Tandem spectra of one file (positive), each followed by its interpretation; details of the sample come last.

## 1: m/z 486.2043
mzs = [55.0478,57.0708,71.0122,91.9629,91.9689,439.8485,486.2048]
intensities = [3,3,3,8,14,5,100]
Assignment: Composition C28H33KNO4+; not identified further. Another ion of the same compound would help confirm this. RT = 4.6 min

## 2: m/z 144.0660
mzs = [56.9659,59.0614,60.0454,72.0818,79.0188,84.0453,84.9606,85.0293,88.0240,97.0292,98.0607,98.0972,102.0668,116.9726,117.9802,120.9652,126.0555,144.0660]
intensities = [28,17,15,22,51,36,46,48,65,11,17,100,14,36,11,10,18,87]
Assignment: Tentative composition C6H10NO3+. This spectrum alone may not be enough to confirm it. RT = 5.2 min

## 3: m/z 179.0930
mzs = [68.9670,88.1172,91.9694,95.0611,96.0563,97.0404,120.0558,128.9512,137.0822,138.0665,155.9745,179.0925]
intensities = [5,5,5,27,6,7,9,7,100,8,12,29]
ann = ["","","","C5H7N2+ loss of C3H4N2O","C4H6N3+ loss of C4H5NO","C4H5N2O+ loss of C4H6N2","C6H6N3+ loss of C2H5NO","","C6H9N4+ loss of C2H2O","C6H8N3O+ loss of C2H3N","","C8H11N4O+ precursor"]
Assignment: Likely formula C8H10N4O ([M+H]+, ion C8H11N4O+). Confidence 0.88. RT = 5.6 min

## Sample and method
Mass spectrometer: Orbitrap
Sample: run type: pooled QC
Keywords: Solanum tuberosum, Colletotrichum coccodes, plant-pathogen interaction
